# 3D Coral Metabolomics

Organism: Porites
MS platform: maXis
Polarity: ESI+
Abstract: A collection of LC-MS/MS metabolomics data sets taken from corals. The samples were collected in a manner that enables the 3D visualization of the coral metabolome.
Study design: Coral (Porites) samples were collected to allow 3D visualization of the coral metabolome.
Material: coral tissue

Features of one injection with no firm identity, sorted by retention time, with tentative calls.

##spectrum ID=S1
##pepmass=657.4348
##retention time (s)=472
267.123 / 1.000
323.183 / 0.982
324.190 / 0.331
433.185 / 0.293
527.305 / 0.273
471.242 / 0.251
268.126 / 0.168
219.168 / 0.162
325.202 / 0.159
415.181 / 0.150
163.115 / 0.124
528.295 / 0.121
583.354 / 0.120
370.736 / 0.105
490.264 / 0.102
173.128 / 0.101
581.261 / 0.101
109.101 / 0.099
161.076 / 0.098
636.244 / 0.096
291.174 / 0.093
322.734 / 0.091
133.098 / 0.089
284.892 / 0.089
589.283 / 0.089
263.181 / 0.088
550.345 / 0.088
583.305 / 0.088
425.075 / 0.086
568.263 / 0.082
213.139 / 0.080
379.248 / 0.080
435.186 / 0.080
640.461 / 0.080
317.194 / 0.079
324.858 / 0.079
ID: Tentatively CC(C)(C)c1cc(CCC(=O)OCC(CO)(CO)COC(=O)CCc2cc(C(C)(C)C)c(O)c(C(C)(C)C)c2)cc(C(C)(C)C)c1O (C39H60O8, [M+H]+). Likely class: Benzene and substituted derivatives. This scan alone may not settle the call.
Annotated peaks: 109.101 = C8H13+ | 263.181 = C20H23+ | 267.123 = C14H19O5+ | 291.174 = C21H23O+ | 317.194 = C16H29O6+ | 323.183 = C18H27O5+ | 325.202 = C18H29O5+ | 379.248 = C22H35O5+ | 433.185 = C23H29O8+ | 527.305 = C31H43O7+ (C8H18O lost)
Structure candidates for C39H60O8 [M+H]+, most likely first: CC(C)(C)c1cc(CCC(=O)OCC(CO)(CO)COC(=O)CCc2cc(C(C)(C)C)c(O)c(C(C)(C)C)c2)cc(C(C)(C)C)c1O (0.59) | CC(C)(C)c1cc(CCC(=O)OCC(C)(COC(=O)CCc2cc(C(C)(C)C)c(O)c(C(C)(C)C)c2)C(O)O)cc(C(C)(C)C)c1O (0.05) | not listed (0.36)

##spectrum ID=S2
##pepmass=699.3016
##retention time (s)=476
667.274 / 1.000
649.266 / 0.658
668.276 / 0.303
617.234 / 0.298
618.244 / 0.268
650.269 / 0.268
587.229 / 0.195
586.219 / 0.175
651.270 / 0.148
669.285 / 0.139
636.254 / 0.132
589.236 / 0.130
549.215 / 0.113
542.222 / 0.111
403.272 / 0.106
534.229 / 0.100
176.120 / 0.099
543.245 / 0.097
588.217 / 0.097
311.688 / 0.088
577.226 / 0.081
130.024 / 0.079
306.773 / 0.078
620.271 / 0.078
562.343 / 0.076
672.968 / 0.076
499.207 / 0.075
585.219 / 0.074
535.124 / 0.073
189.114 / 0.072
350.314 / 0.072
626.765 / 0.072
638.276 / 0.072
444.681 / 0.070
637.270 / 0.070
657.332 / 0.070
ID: Ion formula probably C38H43N4O9+. Likely class: Tetrapyrroles and derivatives.
Annotated peaks: 130.024 = C3H4N3O3+ | 189.114 = C10H13N4+ | 499.207 = C26H31N2O8+ | 534.229 = C34H32NO5+ (C4H11N3O4 lost) | 585.219 = C33H33N2O8+ (C5H10N2O lost) | 588.217 = C35H30N3O6+ (C3H13NO3 lost) | 589.236 = C36H33N2O6+ (C2H10N2O3 lost) | 637.270 = C36H37N4O7+ (C2H6O2 lost) | 649.266 = C37H37N4O7+ (CH6O2 lost) | 667.274 = C37H39N4O8+ (CH4O lost)
Structure candidates for C38H42N4O9 [M+H]+, most likely first: COC(=O)CCC1=C(CC(=O)OC)c2cc3[nH]c(cc4nc(cc5[nH]c(cc1n2)c(CCC(=O)OC)c5CC(=O)OC)C(=O)C4(C)C)c(C)c3C (0.16) | COC(=O)CCC1=C(CC(=O)OC)c2cc3[nH]c(cc4nc(cc5[nH]c(cc1n2)c(CCC(=O)OC)c5CC(=O)OC)C(C)(C)C4=O)c(C)c3C (0.14) | COC(=O)CCC1=C(CC(=O)OC)C2=NC1=CC1=NC(=CC3=NC(=CC4=C(O)C(C)(C)C(=C2)N4)C(C)=C3C)C(CC(=O)OC)=C1CCC(=O)OC (0.12) | COC(=O)CCc1c(CC(=O)OC)c2cc3nc(cc4nc(cc5[nH]c(cc1[nH]2)c(CCC(=O)OC)c5CC(=O)OC)C(CO)=C4C)C(C)=C3C (0.05) | COC(=O)CCc1c(CC(=O)OC)c2cc3nc(cc4nc(cc5[nH]c(cc1[nH]2)c(CCC(=O)OC)c5CC(=O)OC)C(C)=C4CO)C(C)=C3C (0.04) | not listed (0.49)

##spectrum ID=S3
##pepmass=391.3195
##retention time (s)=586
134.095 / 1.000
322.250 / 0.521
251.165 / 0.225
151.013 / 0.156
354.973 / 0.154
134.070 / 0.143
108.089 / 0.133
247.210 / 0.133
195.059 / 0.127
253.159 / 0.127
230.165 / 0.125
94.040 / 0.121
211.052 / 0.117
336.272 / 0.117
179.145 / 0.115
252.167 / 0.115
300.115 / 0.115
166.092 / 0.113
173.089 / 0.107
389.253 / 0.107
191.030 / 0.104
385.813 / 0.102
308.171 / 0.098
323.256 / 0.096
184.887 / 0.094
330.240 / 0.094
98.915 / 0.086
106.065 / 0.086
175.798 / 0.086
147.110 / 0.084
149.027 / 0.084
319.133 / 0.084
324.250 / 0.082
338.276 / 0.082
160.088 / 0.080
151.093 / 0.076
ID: Candidate ion formulas, none certain: C25H43O3+ 0.25.

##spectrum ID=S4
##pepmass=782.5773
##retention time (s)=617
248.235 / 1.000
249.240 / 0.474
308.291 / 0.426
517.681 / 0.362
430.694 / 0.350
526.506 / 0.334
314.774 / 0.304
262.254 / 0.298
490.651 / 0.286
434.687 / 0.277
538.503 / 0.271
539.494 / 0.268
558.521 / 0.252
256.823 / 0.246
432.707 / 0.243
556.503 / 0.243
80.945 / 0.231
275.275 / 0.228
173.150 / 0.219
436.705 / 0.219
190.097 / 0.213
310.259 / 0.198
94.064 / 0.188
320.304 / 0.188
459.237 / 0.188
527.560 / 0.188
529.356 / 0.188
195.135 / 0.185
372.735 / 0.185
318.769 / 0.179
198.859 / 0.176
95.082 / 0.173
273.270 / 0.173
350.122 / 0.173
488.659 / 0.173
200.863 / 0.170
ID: Unknown.
